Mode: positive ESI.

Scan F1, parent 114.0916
55.0186 <1%>, 55.0549 <1%> [C4H7+], 67.0549 <1%> [C5H7+], 68.0501 <5%> [C4H6N+], 69.0340 <1%>, 69.0705 <8%> [C5H9+], 70.0658 <1%> [C4H8N+], 71.0861 <1%>, 72.0450 <1%>, 72.0814 <1%> [C4H10N+], 72.9377 <17%>, 79.0548 <10%> [C6H7+], 86.0604 <2%> [C4H8NO+], 86.0717 <1%>, 86.0969 <1%> [C5H12N+], 90.9481 <7%>, 91.0010 <3%>, 91.0578 <1%>, 96.0446 <1%>, 96.0811 <7%> [C6H10N+], 97.0287 <1%>, 97.0650 <2%> [C6H9O+], 100.0061 <1%>, 108.9582 <1%>, 114.0915 <100%> [C6H12NO+ (precursor)]
What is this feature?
Tentatively Caprolactam, OC1=NCCCCC1 (C6H11NO, [M+H]+). Eluted at 189 s.
Ranked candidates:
- Caprolactam, OC1=NCCCCC1 as [M+H]+, p=67%
- Aminocaproic acid, NCCCCCC(=O)O as [M+H-H2O]+, p=4%
- other, p=29%

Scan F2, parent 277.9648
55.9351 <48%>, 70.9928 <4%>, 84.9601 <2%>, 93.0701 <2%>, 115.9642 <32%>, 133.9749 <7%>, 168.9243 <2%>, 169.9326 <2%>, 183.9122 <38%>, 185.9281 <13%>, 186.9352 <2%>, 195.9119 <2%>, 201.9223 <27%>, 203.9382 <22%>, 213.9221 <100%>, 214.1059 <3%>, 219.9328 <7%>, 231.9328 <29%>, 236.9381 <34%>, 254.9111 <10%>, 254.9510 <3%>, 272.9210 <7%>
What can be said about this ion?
Likely inorganic or metal-containing ion. Eluted at 199 s.

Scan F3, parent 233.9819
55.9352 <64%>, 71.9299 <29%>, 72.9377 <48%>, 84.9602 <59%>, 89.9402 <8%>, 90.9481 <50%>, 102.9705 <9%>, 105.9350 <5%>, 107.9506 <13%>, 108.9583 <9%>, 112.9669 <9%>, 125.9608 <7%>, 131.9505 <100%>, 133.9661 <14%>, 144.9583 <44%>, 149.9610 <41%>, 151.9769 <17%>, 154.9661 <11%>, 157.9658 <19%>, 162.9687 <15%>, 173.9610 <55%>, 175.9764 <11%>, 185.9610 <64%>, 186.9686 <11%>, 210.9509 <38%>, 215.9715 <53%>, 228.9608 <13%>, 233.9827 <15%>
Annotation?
Likely inorganic or metal-containing ion. Eluted at 202 s.

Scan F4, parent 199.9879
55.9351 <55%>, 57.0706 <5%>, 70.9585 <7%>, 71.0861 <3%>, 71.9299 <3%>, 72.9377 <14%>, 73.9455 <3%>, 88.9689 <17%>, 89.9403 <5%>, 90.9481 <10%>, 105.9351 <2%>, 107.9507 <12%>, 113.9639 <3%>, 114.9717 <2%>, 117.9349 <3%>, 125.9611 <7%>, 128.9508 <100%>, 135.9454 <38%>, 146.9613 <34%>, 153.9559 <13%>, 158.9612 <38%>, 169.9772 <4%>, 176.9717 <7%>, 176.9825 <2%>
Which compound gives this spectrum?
Likely inorganic or metal-containing ion. Eluted at 204 s.

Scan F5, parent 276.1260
56.0502 <11%> [C3H6N+], 58.9957 <14%> [C2H3S+], 67.0548 <12%> [C5H7+], 69.0705 <6%> [C5H9+], 76.0221 <8%> [C2H6NS+], 79.0547 <5%> [C6H7+], 86.0063 <15%> [C3H4NS+], 86.9903 <8%> [C3H3OS+], 91.0546 <8%> [C7H7+], 93.0702 <16%> [C7H9+], 95.0859 <5%> [C7H11+], 97.0110 <15%> [C5H5S+], 107.0859 <5%> [C8H11+], 109.1014 <11%> [C8H13+], 132.0114 <14%> [C4H6NO2S+], 135.0803 <5%> [C9H11O+], 137.0962 <5%> [C9H13O+], 154.1225 <15%> [C9H16NO+], 172.1331 <5%> [C9H18NO2+], 180.8880 <7%>, 208.8828 <8%>, 212.1101 <19%> [C11H18NOS+], 226.8929 <8%>, 230.1205 <14%>, 252.8724 <10%>, 258.1153 <14%>, 259.0990 <8%>, 276.1259 <100%> [C12H22NO4S+ (precursor)]
Annotation?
Tentatively 2-(7-carboxyheptyl)-1,3-thiazolidine-4-carboxylic acid, O=C(O)CCCCCCCC1NC(C(=O)O)CS1 (C12H21NO4S, [M+H]+). Likely class: Carboxylic acids and derivatives. Eluted at 199 s.
Ranked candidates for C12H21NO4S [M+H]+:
- 2-(7-carboxyheptyl)-1,3-thiazolidine-4-carboxylic acid, O=C(O)CCCCCCCC1NC(C(=O)O)CS1, p=63%
- other, p=37%

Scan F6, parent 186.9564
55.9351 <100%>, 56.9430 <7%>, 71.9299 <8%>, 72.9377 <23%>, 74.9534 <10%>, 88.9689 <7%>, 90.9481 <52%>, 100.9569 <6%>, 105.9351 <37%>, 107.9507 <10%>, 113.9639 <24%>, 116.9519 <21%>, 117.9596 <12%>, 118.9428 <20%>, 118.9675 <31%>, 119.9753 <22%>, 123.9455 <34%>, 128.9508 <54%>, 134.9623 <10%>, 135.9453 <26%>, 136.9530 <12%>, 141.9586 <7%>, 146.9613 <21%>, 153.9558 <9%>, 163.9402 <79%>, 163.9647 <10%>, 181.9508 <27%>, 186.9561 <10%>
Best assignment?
Likely inorganic or metal-containing ion. Eluted at 204 s.

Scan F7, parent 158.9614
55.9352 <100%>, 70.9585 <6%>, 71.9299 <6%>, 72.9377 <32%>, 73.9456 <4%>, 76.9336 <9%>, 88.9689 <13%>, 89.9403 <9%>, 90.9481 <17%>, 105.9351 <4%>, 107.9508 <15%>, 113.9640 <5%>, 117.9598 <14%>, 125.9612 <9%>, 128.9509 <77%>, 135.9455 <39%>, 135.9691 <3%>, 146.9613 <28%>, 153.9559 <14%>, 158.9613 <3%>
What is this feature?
Likely inorganic or metal-containing ion. Eluted at 205 s.

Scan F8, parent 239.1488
55.9351 <13%>, 67.0548 <2%>, 69.8948 <8%>, 76.9334 <4%>, 81.0702 <4%>, 89.0601 <100%> [C4H9O2+], 93.0701 <2%>, 95.0859 <5%> [C7H11+], 107.0859 <2%>, 109.1013 <2%>, 117.9596 <16%>, 128.9502 <2%>, 133.0860 <40%> [C6H13O3+], 134.0964 <6%>, 151.0963 <2%>, 177.1115 <6%>, 185.9005 <4%>, 192.9101 <2%>, 198.0010 <7%>, 203.9112 <4%>, 215.9121 <6%>, 216.0108 <6%>, 239.1485 <12%> [C10H23O6+ (precursor)]
Annotation?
[M+H]+ of C10H22O6, probably pentaethylene glycol, OCCOCCOCCOCCOCCO. Eluted at 197 s.
Ranked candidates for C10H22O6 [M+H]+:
- pentaethylene glycol, OCCOCCOCCOCCOCCO, p=80%
- other, p=20%

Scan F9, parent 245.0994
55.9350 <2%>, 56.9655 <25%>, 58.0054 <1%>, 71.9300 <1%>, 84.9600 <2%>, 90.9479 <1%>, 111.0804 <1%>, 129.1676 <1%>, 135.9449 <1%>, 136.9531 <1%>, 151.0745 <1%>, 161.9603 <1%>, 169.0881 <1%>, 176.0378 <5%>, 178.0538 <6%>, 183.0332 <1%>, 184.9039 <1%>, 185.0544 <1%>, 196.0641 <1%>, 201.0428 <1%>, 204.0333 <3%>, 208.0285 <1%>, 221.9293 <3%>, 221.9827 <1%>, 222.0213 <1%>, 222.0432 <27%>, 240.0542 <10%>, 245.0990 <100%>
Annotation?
Best ion formula, uncertain: C9H18NaO6+. This ion alone may not settle the call. Eluted at 197 s.

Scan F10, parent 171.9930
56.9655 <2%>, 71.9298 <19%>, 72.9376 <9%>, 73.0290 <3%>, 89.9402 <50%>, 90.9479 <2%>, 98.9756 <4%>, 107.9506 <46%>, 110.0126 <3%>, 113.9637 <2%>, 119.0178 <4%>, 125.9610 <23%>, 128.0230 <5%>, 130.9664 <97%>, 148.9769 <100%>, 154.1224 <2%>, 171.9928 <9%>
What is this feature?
Likely inorganic or metal-containing ion. Eluted at 189 s.

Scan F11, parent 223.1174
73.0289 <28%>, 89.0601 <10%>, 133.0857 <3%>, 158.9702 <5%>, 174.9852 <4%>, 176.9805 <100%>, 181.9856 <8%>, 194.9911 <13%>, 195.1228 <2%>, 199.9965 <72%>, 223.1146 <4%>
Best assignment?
Composition C9H19O6+; not identified further. Some main peaks are unassigned, so the spectrum may be mixed. Eluted at 198 s.

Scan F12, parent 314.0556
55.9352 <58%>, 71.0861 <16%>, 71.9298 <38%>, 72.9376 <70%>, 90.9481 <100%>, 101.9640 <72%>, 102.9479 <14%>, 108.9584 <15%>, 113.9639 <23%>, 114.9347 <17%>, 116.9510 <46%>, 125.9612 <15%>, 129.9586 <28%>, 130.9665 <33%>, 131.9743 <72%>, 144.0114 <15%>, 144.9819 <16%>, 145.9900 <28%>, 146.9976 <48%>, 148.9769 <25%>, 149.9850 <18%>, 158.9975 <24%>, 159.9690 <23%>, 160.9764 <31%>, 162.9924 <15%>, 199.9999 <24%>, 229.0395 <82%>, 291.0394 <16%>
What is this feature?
Likely inorganic or metal-containing ion. Eluted at 190 s.

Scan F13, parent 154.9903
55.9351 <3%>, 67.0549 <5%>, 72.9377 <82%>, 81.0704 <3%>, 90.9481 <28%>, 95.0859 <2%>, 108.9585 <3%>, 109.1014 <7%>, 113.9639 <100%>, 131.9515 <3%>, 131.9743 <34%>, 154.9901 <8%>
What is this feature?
Likely inorganic or metal-containing ion. Eluted at 205 s.

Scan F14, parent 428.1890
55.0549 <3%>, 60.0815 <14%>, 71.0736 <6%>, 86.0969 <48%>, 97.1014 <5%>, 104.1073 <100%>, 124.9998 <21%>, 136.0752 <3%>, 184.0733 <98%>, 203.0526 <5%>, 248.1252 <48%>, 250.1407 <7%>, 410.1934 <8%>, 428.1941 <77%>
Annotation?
Mass differences fit C6H12O6 to 248.1252. Low-mass fragments fit 104.1073 C5H14NO+, 86.0969 C5H12N+, 60.0815 C3H10N+. Formula candidates: C18H31NNaO9+, score 0.12. Eluted at 189 s.

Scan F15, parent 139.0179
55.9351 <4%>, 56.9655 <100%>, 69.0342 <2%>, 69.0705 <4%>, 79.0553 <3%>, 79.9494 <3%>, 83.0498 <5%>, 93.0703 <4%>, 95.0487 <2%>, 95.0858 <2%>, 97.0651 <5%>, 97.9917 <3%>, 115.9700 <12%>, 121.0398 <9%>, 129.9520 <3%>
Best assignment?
Likely calcium adduct ion: CaC4H7N2O+. This scan alone may not settle the call. Eluted at 188 s.

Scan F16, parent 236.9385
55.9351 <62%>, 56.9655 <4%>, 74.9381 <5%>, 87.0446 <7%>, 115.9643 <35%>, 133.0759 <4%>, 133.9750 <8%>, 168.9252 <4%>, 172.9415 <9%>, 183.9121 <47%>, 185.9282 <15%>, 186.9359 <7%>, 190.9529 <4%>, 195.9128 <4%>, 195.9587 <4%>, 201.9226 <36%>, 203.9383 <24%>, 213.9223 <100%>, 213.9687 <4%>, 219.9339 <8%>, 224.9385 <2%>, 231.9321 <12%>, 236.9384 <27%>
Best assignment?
Likely inorganic or metal-containing ion. Eluted at 200 s.

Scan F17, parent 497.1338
58.9957 <7%> [C2H3S+], 76.0221 <70%> [C2H6NS+], 84.0448 <26%> [C4H6NO+], 86.0062 <3%>, 92.0499 <3%>, 116.0166 <8%> [C4H6NOS+], 120.0445 <9%> [C7H6NO+], 130.0499 <100%> [C5H8NO3+], 142.0323 <10%> [C6H8NOS+], 143.0273 <3%>, 148.0392 <45%> [C8H6NO2+], 162.0218 <9%>, 162.0368 <3%>, 170.0270 <5%> [C7H8NO2S+], 172.0602 <20%> [C7H10NO4+], 179.0486 <14%>, 179.0814 <3%>, 189.0327 <23%>, 229.0635 <5%>, 245.0581 <3%>, 247.0743 <16%>, 257.0586 <4%>, 275.0692 <72%> [C10H15N2O5S+], 282.0914 <4%> [C12H16N3O3S+], 332.0888 <3%>, 350.1007 <15%>, 378.1105 <6%>, 422.0993 <5%>
What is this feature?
Ion C20H25N4O9S+, likely [M+H]+ of C20H24N4O9S; structure open. Likely class: Carboxylic acids and derivatives. Eluted at 190 s.

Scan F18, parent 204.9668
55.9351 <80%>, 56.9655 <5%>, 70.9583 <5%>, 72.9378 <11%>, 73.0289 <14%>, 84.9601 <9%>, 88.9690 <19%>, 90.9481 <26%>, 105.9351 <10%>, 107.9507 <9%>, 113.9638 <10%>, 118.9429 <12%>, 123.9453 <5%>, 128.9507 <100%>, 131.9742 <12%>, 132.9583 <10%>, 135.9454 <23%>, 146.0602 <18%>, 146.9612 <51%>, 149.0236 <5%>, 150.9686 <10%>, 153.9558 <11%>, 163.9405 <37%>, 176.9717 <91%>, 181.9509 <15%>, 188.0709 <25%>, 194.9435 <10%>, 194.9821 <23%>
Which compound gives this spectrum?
Likely inorganic or metal-containing ion. Eluted at 198 s.

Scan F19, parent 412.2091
60.0815 <13%> [C3H10N+], 67.0548 <7%> [C5H7+], 71.0735 <4%>, 86.0969 <41%> [C5H12N+], 98.9845 <2%>, 104.1073 <100%> [C5H14NO+], 109.1013 <6%> [C8H13+], 124.9999 <21%> [C2H6O4P+], 184.0733 <82%> [C5H15NO4P+], 229.1429 <2%>, 394.1987 <7%> [C17H33NO7P+], 412.2089 <44%> [C17H35NO8P+ (precursor)]
Best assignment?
A weak lead: LPC 9:1;O, C17H34NO8P, [M+H]+. Eluted at 197 s.

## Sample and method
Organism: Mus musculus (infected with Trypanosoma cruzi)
Instrument: Q Exactive
Extract: methanol (100%)
Material: blood plasma
Treatment: untreated
Method: polar C18, positive mode, Q Exactive
Dataset: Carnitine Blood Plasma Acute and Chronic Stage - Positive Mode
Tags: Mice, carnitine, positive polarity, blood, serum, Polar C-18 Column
